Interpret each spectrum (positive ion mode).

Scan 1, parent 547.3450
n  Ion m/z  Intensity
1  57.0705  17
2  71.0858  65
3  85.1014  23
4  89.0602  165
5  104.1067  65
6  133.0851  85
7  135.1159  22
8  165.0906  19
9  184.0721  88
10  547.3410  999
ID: Low-mass fragments fit 89.0602 C4H9O2+, 85.1014 C6H13+, 71.0858 C5H11+, 57.0705 C4H9+. Commonly read as 89.0602 (polyethylene glycol unit), though other structures fit. No confident formula. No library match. tR 1283 s.

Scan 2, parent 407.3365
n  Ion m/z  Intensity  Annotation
1  57.0707  333  C4H9+
2  59.0498  118  C3H7O+
3  71.0860  348  C5H11+
4  85.1016  216  C6H13+
5  89.0601  999
6  101.0600  100  C5H9O2+
7  129.0522  160
8  133.0858  322
9  301.1411  117
10  338.8003  107
ID: Likely formula C22H46O6 ([M+H]+, ion C22H47O6+). (p = 0.98). tR 1289 s.
Possible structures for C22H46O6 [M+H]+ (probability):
  Laureth-5, CCCCCCCCCCCCOCCOCCOCCOCCOCCO 0.30
  CCCCCCCCC(C)CCOCCOCCOCCOCCOCCO 0.04
  not listed 0.66

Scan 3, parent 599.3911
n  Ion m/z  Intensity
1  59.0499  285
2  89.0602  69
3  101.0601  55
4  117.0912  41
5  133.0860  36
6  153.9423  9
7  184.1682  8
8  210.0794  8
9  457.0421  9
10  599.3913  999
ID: Low-mass fragments fit 133.0860 C6H13O3+, 117.0912 C6H13O2+, 101.0601 C5H9O2+, 89.0602 C4H9O2+. Commonly read as 89.0602 (polyethylene glycol unit), though other structures fit. No confident formula. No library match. tR 1287 s.

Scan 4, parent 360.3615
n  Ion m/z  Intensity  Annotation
1  69.0704  36  C5H9+
2  91.0546  138  C7H7+
3  98.9846  25
4  268.3000  180  C18H38N+ (C7H8 lost)
5  270.8782  31
6  298.3014  32
7  300.2526  82
8  329.1938  68
9  334.8049  71
10  360.3620  999  C25H46N+ precursor
ID: [M]+ of C25H46N; probably Cetalkonium, CCCCCCCCCCCCCCCC[N+](C)(C)Cc1ccccc1 or a near isomer. (p = 0.80). tR 1283 s.
Possible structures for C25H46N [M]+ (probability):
  Cetalkonium, CCCCCCCCCCCCCCCC[N+](C)(C)Cc1ccccc1 0.80
  not listed 0.20

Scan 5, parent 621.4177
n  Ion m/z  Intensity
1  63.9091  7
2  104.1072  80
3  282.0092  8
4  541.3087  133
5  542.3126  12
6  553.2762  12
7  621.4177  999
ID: Composition C30H62NaO11+; not identified further. Another ion of the same compound would help confirm this. tR 1290 s.

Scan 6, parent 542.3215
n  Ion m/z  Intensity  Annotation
1  59.0499  385  C3H7O+
2  67.0077  55
3  86.0969  172  C5H12N+
4  101.0601  138  C5H9O2+
5  104.1073  943  C5H14NO+
6  117.0912  75  C6H13O2+
7  146.9817  304  C2H5NaO4P+
8  337.2730  80  C19H38NaO3+
9  483.2481  999  C23H41NaO7P+ (C3H9N lost)
10  484.2507  120
ID: Likely formula C26H50NO7P ([M+Na]+, ion C26H50NNaO7P+). (p = 0.99). tR 1289 s.

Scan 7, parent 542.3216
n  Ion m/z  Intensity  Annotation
1  57.0342  48  C3H5O+
2  59.0499  419  C3H7O+
3  86.0969  194  C5H12N+
4  101.0600  182  C5H9O2+
5  104.1072  999  C5H14NO+
6  117.0911  97  C6H13O2+
7  146.9817  336  C2H5NaO4P+
8  337.2727  97  C19H38NaO3+
9  483.2477  972
10  484.2514  109
ID: Likely formula C26H50NO7P ([M+Na]+, ion C26H50NNaO7P+). Likely class: Glycerophospholipids. (p = 0.99). tR 1284 s.

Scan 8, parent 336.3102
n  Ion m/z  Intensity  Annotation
1  57.0706  306  C4H9+
2  59.0498  235  C3H7O+
3  71.0861  285  C5H11+
4  85.1018  189  C6H13+
5  89.0602  999
6  133.0858  285
7  151.0965  357  C6H15O4+
8  238.2168  229  C15H28NO+ (C3H14O3 lost)
9  275.1966  168
10  326.8345  190
ID: Best ion formula, uncertain: C18H42NO4+. (p = 0.65). tR 1285 s.

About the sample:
Sample origin: Bathymodiolus childressi
MS platform: Q Exactive
Preparation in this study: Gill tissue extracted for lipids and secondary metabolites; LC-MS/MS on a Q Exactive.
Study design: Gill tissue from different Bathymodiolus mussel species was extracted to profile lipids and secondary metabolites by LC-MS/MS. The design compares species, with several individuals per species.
Sample: material: gill tissue
Study: Bathymodiolus comp
